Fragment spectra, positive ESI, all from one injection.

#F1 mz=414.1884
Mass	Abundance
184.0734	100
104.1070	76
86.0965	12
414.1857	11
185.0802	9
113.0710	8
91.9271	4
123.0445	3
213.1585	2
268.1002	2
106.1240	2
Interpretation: Tentatively the lipid LPC 8:1;O2 (C16H32NO9P, [M+H]+). It comes off at 132 s.
Peak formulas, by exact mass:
86.0965: C5H12N+
104.1070: C5H14NO+
184.0734: C5H15NO4P+
185.0802: C9H13O4+
414.1857: C16H33NO9P+ (precursor)

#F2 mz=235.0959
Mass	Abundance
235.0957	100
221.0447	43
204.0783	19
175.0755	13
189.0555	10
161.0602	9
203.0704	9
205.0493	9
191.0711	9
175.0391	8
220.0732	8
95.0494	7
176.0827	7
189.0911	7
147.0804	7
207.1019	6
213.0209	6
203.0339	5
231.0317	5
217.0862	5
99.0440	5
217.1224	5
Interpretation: Composition C13H15O4+; not identified further. It comes off at 132 s.
Peak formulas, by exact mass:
95.0494: C6H7O+ (loss of C7H8O3)
99.0440: C5H7O2+ (loss of C8H8O2)
147.0804: C10H11O+ (loss of C3H4O3)
161.0602: C10H9O2+ (loss of C3H6O2)
175.0391: C10H7O3+ (loss of C3H8O)
175.0755: C11H11O2+ (loss of C2H4O2)
176.0827: C11H12O2+•
189.0555: C11H9O3+ (loss of C2H6O)
189.0911: C12H13O2+ (loss of CH2O2)
191.0711: C11H11O3+ (loss of C2H4O)
203.0704: C12H11O3+ (loss of CH4O)
204.0783: C12H12O3+•
205.0493: C11H9O4+ (loss of C2H6)
207.1019: C12H15O3+ (loss of CO)
217.0862: C13H13O3+ (loss of H2O)
220.0732: C12H12O4+•
235.0957: C13H15O4+ (precursor)
Possible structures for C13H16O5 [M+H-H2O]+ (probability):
Methyl 3,4,5-trimethoxycinnamate, COC(=O)C=Cc1cc(OC)c(OC)c(OC)c1 14%
none of these 86%

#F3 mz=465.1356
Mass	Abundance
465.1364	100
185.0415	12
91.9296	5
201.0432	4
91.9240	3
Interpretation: Tentative composition C20H26NaO11+. It comes off at 133 s.

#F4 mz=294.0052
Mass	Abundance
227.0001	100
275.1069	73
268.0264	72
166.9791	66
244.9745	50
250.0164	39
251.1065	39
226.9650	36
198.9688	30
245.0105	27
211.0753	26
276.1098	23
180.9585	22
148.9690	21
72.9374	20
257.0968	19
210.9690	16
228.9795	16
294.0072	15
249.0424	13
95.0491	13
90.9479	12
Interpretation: Likely iron adduct ion: FeC12H11N2O2Na+. It comes off at 134 s.

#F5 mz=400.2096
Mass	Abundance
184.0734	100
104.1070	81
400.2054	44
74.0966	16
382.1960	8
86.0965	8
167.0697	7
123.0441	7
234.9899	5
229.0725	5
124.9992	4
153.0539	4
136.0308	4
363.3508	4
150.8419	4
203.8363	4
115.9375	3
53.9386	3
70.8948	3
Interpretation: Tentatively the lipid LPC 8:0;O (C16H34NO8P, [M+H]+). It comes off at 134 s.
Peak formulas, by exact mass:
74.0966: C4H12N+
86.0965: C5H12N+
104.1070: C5H14NO+
123.0441: C7H7O2+
124.9992: C2H6O4P+
153.0539: C8H9O3+
167.0697: C9H11O3+
184.0734: C5H15NO4P+
400.2054: C16H35NO8P+ (precursor)

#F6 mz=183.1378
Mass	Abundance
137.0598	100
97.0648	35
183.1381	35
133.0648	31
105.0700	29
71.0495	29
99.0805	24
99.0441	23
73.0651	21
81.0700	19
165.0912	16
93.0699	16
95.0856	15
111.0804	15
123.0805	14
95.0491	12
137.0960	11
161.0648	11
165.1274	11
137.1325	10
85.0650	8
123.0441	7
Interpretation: Likely formula C11H18O2 ([M+H]+, ion C11H19O2+). It comes off at 135 s.
Peak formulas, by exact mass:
71.0495: C4H7O+ (loss of C7H12O)
73.0651: C4H9O+ (loss of C7H10O)
81.0700: C6H9+ (loss of C5H10O2)
85.0650: C5H9O+ (loss of C6H10O)
93.0699: C7H9+ (loss of C4H10O2)
95.0491: C6H7O+ (loss of C5H12O)
95.0856: C7H11+ (loss of C4H8O2)
97.0648: C6H9O+ (loss of C5H10O)
99.0441: C5H7O2+ (loss of C6H12)
99.0805: C6H11O+ (loss of C5H8O)
105.0700: C8H9+ (loss of C3H10O2)
111.0804: C7H11O+ (loss of C4H8O)
137.0960: C9H13O+ (loss of C2H6O)
137.1325: C10H17+ (loss of CH2O2)
165.1274: C11H17O+ (loss of H2O)
183.1381: C11H19O2+ (precursor)

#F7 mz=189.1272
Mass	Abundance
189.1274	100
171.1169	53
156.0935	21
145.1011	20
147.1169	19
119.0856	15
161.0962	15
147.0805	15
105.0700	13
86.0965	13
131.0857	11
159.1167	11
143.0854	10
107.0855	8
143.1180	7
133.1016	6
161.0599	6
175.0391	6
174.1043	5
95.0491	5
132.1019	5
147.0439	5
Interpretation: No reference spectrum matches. No formula scored well. Precursor loses H2O to 171.1169, C2H4 to 161.0962, C2H2O to 147.1169, C3H6 to 147.0805. Low-mass fragments fit 171.1169 C13H15+, 159.1167 C12H15+, 147.1169 C11H15+, 145.1011 C11H13+, 143.0854 C11H11+, 131.0857 C10H11+, 119.0856 C9H11+, 107.0855 C8H11+, 105.0700 C8H9+, 95.0491 C6H7O+. It comes off at 137 s.

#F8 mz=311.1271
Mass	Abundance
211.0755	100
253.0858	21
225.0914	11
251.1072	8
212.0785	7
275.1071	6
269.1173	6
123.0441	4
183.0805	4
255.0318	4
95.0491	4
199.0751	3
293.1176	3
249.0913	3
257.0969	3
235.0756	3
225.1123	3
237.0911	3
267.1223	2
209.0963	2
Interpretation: Likely formula C19H18O4 ([M+H]+, ion C19H19O4+). It comes off at 137 s.
Peak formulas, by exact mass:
123.0441: C7H7O2+ (loss of C12H12O2)
183.0805: C13H11O+ (loss of C6H8O3)
211.0755: C14H11O2+ (loss of C5H8O2)
225.0914: C15H13O2+ (loss of C4H6O2)
251.1072: C17H15O2+ (loss of C2H4O2)
253.0858: C16H13O3+ (loss of C3H6O)
269.1173: C17H17O3+ (loss of C2H2O)
275.1071: C19H15O2+ (loss of 2 H2O)
Possible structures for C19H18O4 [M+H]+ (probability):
O=C1CCc2ccc(O)c(c2)-c2cc(ccc2O)CCC(=O)C1 (in silico) 11%
O=C1C=CC(O)Cc2ccc(O)c(c2)-c2cc(ccc2O)CC1 6%
none of these 83%

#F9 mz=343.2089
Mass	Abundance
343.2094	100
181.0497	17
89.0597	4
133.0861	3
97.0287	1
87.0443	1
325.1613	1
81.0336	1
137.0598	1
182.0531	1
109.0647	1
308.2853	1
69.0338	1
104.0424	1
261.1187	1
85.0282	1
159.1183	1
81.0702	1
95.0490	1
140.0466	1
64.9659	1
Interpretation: Tentative composition C16H32NaO6+. This spectrum alone may not be enough to confirm it. It comes off at 137 s.

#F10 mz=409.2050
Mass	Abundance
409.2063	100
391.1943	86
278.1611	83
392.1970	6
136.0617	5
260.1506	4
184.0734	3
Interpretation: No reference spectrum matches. Candidate ion formulas, none certain: C17H30N4NaO6+ 0.15; C14H29N6O8+ 0.11. Precursor loses H2O to 391.1943. Low-mass fragments fit 136.0617 C5H6N5+. It comes off at 138 s.

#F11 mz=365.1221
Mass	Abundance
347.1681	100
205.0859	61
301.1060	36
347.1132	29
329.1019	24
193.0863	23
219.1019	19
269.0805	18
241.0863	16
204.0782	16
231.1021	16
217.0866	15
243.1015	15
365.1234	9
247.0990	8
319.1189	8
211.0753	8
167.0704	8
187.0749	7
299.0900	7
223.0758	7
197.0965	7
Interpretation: Tentative composition C18H21O8+. It comes off at 138 s.
Peak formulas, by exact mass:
167.0704: C9H11O3+ (loss of C9H10O5)
187.0749: C12H11O2+ (loss of C6H10O6)
193.0863: C11H13O3+ (loss of C7H8O5)
197.0965: C14H13O+ (loss of C4H8O7)
204.0782: C12H12O3+•
205.0859: C12H13O3+ (loss of C6H8O5)
211.0753: C14H11O2+ (loss of C4H10O6)
217.0866: C13H13O3+ (loss of C5H8O5)
219.1019: C13H15O3+ (loss of C5H6O5)
223.0758: C15H11O2+ (loss of C3H10O6)
231.1021: C14H15O3+ (loss of C4H6O5)
241.0863: C15H13O3+ (loss of C3H8O5)
243.1015: C15H15O3+ (loss of C3H6O5)
269.0805: C16H13O4+ (loss of C2H8O4)
301.1060: C17H17O5+ (loss of CH2O2 + H2O)
319.1189: C17H19O6+ (loss of CH2O2)
329.1019: C18H17O6+ (loss of 2 H2O)
347.1132: C18H19O7+ (loss of H2O)
365.1234: C18H21O8+ (precursor)

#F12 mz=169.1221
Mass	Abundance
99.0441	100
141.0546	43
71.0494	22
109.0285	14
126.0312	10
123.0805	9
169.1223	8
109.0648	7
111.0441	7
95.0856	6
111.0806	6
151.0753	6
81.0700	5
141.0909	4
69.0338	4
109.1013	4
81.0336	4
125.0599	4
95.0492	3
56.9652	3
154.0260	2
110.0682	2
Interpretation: Likely formula C10H16O2 ([M+H]+, ion C10H17O2+). It comes off at 139 s.
Peak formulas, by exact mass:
69.0338: C4H5O+ (loss of C6H12O)
71.0494: C4H7O+ (loss of C6H10O)
81.0700: C6H9+ (loss of C4H8O2)
95.0856: C7H11+ (loss of C3H6O2)
99.0441: C5H7O2+ (loss of C5H10)
109.0648: C7H9O+ (loss of C3H8O)
111.0441: C6H7O2+ (loss of C4H10)
111.0806: C7H11O+ (loss of C3H6O)
141.0909: C8H13O2+ (loss of C2H4)
169.1223: C10H17O2+ (precursor)

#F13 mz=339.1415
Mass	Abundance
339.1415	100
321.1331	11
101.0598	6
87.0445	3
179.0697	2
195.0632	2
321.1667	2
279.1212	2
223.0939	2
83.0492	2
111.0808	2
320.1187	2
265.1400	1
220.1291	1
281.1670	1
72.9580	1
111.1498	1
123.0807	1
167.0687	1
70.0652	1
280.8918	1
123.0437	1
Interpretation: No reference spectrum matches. No formula scored well. Precursor loses C2H4O2 to 279.1212. Low-mass fragments fit 111.0808 C7H11O+, 101.0598 C5H9O2+, 87.0445 C4H7O2+, 83.0492 C5H7O+, 70.0652 C4H8N+. It comes off at 140 s.

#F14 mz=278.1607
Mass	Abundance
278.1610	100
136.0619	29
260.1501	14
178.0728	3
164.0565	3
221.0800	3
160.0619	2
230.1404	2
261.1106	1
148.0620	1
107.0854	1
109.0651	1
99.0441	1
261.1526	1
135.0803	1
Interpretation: Tentative composition C13H20N5O2+. It comes off at 140 s.
Peak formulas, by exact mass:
136.0619: C5H6N5+ (loss of C8H14O2)
148.0620: C6H6N5+ (loss of C7H14O2)
160.0619: C7H6N5+ (loss of C6H14O2)
164.0565: C6H6N5O+ (loss of C7H14O)
178.0728: C7H8N5O+ (loss of C6H12O)
230.1404: C12H16N5+ (loss of CH4O2)
260.1501: C13H18N5O+ (loss of H2O)
278.1610: C13H20N5O2+ (precursor)
Possible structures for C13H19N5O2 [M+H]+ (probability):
CCCC=CC(O)C(CO)n1cnc2c(N)ncnc21 (in silico) 11%
none of these 89%

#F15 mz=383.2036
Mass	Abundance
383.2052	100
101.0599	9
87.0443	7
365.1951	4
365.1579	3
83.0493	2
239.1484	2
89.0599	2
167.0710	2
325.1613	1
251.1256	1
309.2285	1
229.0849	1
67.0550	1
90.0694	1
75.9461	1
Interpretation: Tentative composition C18H32NaO7+. A better scan would help confirm this. It comes off at 140 s.
Peak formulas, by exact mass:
67.0550: C5H7+
83.0493: C5H7O+
87.0443: C4H7O2+
89.0599: C4H9O2+
101.0599: C5H9O2+
167.0710: C9H11O3+
239.1484: C10H23O6+ (loss of C8H9NaO)
251.1256: C12H20NaO4+ (loss of C6H12O3)
325.1613: C15H26NaO6+ (loss of C3H6O)
365.1951: C18H30NaO6+ (loss of H2O)
383.2052: C18H32NaO7+ (precursor)

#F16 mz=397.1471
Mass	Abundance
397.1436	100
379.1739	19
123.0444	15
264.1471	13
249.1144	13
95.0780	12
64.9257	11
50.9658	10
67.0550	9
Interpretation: Tentative composition C17H26NaO9+. This ion alone may not settle the call. It comes off at 141 s.

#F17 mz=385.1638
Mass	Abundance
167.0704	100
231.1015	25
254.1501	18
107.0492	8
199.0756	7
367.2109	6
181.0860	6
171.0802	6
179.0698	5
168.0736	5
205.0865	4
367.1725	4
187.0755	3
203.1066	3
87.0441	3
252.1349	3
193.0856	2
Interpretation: Likely formula C22H24O6 ([M+H]+, ion C22H25O6+). It comes off at 142 s.
Peak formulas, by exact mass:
107.0492: C7H7O+
167.0704: C9H11O3+
171.0802: C12H11O+
179.0698: C10H11O3+
181.0860: C10H13O3+
199.0756: C13H11O2+ (loss of C9H14O4)
205.0865: C12H13O3+ (loss of C10H12O3)
231.1015: C14H15O3+ (loss of C8H10O3)

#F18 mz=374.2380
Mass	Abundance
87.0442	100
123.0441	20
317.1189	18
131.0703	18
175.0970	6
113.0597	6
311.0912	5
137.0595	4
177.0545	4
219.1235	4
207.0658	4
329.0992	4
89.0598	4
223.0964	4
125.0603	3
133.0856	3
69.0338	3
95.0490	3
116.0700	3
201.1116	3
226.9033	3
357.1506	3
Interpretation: Tentative composition C15H36NO9+. It comes off at 143 s.
Peak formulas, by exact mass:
87.0442: C4H7O2+
113.0597: C6H9O2+
123.0441: C7H7O2+
131.0703: C6H11O3+
137.0595: C8H9O2+
175.0970: C8H15O4+ (loss of C7H21NO5)
177.0545: C10H9O3+ (loss of C5H27NO6)
Possible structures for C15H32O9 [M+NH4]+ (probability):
COC(O)COCCOCCOCCOCCOCCOCCO 41%
none of these 59%

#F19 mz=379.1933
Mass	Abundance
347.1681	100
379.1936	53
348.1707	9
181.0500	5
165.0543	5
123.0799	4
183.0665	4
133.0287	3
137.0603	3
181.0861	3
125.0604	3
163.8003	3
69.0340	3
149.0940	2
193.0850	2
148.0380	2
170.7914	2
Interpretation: Tentative composition C22H24FN4O+. It comes off at 143 s.
Peak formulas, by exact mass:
347.1681: C21H20FN4+ (loss of CH4O)
379.1936: C22H24FN4O+ (precursor)

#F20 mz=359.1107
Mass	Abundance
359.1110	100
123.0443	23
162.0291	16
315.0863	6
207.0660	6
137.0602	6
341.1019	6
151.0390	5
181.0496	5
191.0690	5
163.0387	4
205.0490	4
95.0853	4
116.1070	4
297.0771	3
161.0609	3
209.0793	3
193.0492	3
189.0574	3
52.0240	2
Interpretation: Likely calcium adduct ion: CaC11H24N2O7Na+. It comes off at 143 s.

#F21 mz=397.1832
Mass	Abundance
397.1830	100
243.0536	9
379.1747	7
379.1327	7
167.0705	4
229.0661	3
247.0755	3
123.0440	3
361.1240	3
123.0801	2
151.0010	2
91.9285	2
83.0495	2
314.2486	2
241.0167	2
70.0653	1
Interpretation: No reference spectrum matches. No formula scored well. Low-mass fragments fit 123.0440 C7H7O2+, 83.0495 C5H7O+, 70.0653 C4H8N+. Possible markers: 70.0653 (proline immonium). It comes off at 144 s.

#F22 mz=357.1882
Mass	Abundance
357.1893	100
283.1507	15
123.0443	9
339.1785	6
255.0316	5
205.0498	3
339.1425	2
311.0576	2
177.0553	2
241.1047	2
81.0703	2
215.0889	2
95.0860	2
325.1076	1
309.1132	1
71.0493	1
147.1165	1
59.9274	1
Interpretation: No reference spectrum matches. Candidate ion formulas, none certain: C16H30NaO7+ 0.76; C22H29O2S+ 0.13. If right, neutral C16H30O7, [M+Na]+. If C16H30NaO7+: peaks explained: 339.1785 C16H28NaO6+, 283.1507 C13H24NaO5+, 241.1047 C10H18NaO5+, 215.0889 C8H16NaO5+, 177.0553 C10H9O3+, 147.1165 C11H15+, 123.0443 C7H7O2+, 95.0860 C7H11+, 81.0703 C6H9+, 71.0493 C4H7O+. Precursor loses H2O to 339.1785. It comes off at 144 s.

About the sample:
Mass spectrometer: Q Exactive
Study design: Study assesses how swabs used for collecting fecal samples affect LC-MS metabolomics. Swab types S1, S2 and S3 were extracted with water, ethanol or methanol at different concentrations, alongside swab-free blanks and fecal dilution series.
Run type: blank
Method: C18 RP-UHPLC Q Exactive positive
Data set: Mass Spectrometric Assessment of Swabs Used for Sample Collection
